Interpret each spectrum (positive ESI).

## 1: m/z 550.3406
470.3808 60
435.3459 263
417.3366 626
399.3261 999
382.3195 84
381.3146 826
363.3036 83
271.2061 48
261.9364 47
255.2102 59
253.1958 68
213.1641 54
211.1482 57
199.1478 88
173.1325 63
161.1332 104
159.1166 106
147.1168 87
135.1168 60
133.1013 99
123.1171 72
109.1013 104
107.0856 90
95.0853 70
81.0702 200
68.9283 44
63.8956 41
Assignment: Assigned ions: 161.1332 C12H17+, 159.1166 C12H15+, 133.1013 C10H13+, 109.1013 C8H13+, 107.0856 C8H11+, 81.0702 C6H9+. Ion formula C27H52NO8S+; adduct and structure open. tR 258 s.

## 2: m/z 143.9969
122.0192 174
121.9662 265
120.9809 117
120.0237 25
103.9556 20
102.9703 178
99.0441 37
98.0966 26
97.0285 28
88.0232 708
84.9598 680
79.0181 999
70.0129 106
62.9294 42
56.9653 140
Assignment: Reads as inorganic or metal-containing ion. This scan alone may not settle the call. Confidence 0.78. tR 258 s.

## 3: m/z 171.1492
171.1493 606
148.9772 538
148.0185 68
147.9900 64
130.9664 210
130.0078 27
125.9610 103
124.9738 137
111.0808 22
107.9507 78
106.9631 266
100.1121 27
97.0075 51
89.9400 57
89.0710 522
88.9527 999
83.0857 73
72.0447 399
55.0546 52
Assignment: Peaks explained: 89.0710 C3H9N2O+, 83.0857 C6H11+, 72.0447 C3H6NO+, 55.0546 C4H7+. Ion C9H19N2O+, likely [M+H]+ of C9H18N2O; structure open. Some main peaks are unassigned, so the spectrum may be mixed. tR 258 s.

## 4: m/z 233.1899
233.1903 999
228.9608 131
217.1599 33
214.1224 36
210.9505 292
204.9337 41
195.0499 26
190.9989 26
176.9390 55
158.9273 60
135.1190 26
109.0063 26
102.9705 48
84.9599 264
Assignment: Ion formula probably C16H25O+. This ion alone may not settle the call. tR 259 s.

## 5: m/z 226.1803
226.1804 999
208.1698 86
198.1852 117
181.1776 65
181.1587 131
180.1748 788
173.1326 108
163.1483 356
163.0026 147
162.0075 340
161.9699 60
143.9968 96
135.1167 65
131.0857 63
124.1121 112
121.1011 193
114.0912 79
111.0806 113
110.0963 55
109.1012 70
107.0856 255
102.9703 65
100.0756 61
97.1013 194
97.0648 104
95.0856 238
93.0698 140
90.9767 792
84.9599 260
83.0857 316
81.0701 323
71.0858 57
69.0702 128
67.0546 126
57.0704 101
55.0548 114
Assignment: Losses from the precursor: H2O to 208.1698, CO to 198.1852, CH3NO to 181.1587, CH2O2 to 180.1748. Ion formula probably C13H24NO2+. Confidence 0.88. tR 259 s.

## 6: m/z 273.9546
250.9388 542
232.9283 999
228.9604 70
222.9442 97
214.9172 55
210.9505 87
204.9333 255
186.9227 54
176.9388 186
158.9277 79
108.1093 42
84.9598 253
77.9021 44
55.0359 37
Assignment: Reads as inorganic or metal-containing ion. Confidence 0.80. tR 260 s.

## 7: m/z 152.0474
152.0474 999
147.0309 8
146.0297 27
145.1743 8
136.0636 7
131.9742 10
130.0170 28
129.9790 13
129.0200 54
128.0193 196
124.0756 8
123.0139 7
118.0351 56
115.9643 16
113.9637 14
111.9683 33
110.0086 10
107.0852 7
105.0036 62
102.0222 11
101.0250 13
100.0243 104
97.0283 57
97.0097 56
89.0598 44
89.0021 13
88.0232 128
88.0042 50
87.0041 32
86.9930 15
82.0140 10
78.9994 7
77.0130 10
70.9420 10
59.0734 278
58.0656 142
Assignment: Ion formula probably C6H11KNO+. This ion alone may not settle the call. tR 262 s.

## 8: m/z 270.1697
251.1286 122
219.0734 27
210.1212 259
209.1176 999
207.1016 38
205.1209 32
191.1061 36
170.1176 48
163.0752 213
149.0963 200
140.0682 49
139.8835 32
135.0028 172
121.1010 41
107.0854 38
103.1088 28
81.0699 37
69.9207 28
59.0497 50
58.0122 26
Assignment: Ion formula probably C14H24NO4+. This ion alone may not settle the call. Confidence 0.52. tR 262 s.

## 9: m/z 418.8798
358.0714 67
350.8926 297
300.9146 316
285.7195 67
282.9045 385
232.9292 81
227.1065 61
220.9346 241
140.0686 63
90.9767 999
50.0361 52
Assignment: Reads as inorganic or metal-containing ion. Confidence 0.80. tR 262 s.

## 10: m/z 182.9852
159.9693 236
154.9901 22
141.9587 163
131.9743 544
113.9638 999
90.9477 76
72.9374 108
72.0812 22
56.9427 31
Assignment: Reads as inorganic or metal-containing ion. Confidence 0.80. tR 262 s.

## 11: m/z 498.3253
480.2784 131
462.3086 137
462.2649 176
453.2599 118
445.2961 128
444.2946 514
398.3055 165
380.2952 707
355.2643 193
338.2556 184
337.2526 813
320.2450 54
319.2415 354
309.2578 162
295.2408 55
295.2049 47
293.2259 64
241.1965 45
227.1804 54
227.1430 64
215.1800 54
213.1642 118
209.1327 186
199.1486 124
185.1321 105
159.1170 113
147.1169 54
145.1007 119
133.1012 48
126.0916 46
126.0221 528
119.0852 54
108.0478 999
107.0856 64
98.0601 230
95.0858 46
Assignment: Losses from the precursor: 3 H2O to 444.2946. Assigned ions: 444.2946 C27H42NO2S+, 380.2952 C26H38NO+, 337.2526 C24H33O+, 319.2415 C24H31+, 126.0221 C2H8NO3S+, 108.0478 C3H10NOS+. [M+H]+ of C27H47NO5S; best candidate, uncertain: CC(CCC(=O)NCCS(C)=O)C1CCC2C3C(O)CC4CC(O)CCC4(C)C3CC(O)C12C. Class: Steroids and steroid derivatives. Confidence 0.54. tR 263 s.
Structure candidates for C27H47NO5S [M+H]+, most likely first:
- CC(CCC(=O)NCCS(C)=O)C1CCC2C3C(O)CC4CC(O)CCC4(C)C3CC(O)C12C 54%
- other 46%

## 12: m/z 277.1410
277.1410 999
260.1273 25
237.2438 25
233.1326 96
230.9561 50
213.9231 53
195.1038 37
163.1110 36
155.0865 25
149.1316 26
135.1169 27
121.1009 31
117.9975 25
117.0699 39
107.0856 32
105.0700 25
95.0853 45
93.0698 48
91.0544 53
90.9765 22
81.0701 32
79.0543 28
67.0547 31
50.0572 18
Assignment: Ion C14H22NaO4+, likely [M+Na]+ of C14H22O4; structure open. This ion alone may not settle the call. Confidence 0.90. tR 264 s.

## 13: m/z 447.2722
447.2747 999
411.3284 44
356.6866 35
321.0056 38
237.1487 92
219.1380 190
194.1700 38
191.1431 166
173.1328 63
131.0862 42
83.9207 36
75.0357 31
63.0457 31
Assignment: Small ions: 173.1328 C13H17+, 131.0862 C10H11+. Ranked ion formulas (unconfirmed): C26H39O6+ 0.11. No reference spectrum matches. tR 267 s.

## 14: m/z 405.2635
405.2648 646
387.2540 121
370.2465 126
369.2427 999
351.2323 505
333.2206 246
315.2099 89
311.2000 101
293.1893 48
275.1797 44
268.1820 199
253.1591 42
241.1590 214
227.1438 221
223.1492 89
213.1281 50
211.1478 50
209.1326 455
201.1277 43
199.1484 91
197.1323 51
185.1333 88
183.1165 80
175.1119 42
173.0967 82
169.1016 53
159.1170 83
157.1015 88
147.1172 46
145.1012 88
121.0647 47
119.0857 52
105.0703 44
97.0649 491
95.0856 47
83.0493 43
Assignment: Losses from the precursor: H2O to 387.2540, 2 H2O to 369.2427, 3 H2O to 351.2323. Assigned ions: 369.2427 C24H33O3+, 351.2323 C24H31O2+, 209.1326 C16H17+, 97.0649 C6H9O+. Tentatively 7alpha,12alpha-dihydroxy-3-oxochol-4-en-24-oate, CC(CCC(=O)O)C1CCC2C3C(O)CC4=CC(=O)CCC4(C)C3CC(O)C12C or a related isomer (C24H36O5, [M+H]+). Class: Steroids and steroid derivatives. Confidence 0.51. tR 267 s.
Structure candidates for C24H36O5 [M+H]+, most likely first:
- 7alpha,12alpha-dihydroxy-3-oxochol-4-en-24-oate, CC(CCC(=O)O)C1CCC2C3C(O)CC4=CC(=O)CCC4(C)C3CC(O)C12C 36%
- 3alpha,12alpha-Dihydroxy-6-oxo-5beta-chol-7-en-24-oic Acid, CC(CCC(=O)O)C1CCC2C3=CC(=O)C4CC(O)CCC4(C)C3CC(O)C21C 12%
- other 52%

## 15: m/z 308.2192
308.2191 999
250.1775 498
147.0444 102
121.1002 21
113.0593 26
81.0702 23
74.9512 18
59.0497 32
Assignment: Fragment formulas: 250.1775 C13H25NNaO2+, 113.0593 C6H9O2+, 81.0702 C6H9+, 59.0497 C3H7O+. Ion formula probably C16H31NNaO3+. Confidence 0.75. tR 268 s.
Structure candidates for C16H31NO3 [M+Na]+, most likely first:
- CC=COC(C)COCCNC(=O)CCCCCCC (in silico) 11%
- Gly-C14:0, CCCCCCCCCCCCCC(=O)NCC(=O)O 8%
- 3-[dodecanoyl(methyl)amino]propanoic acid, CCCCCCCCCCCC(=O)N(C)CCC(=O)O 4%
- other 77%

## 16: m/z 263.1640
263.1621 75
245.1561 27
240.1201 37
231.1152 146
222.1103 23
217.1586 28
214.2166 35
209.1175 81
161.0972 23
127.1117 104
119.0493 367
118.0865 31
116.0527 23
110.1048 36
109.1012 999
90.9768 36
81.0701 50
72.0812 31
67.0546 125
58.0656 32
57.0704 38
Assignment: Fragments: 127.1117 C8H15O+, 119.0493 C8H7O+, 109.1012 C8H13+, 67.0546 C5H7+. Ion formula probably C16H23O3+. Confidence 0.65. tR 268 s.
Structure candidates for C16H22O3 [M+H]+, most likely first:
- (3-hydroxy-2,2,4,4-tetramethylcyclobutyl) 4-methylbenzoate, Cc1ccc(C(=O)OC2C(C)(C)C(O)C2(C)C)cc1 10%
- other 90%
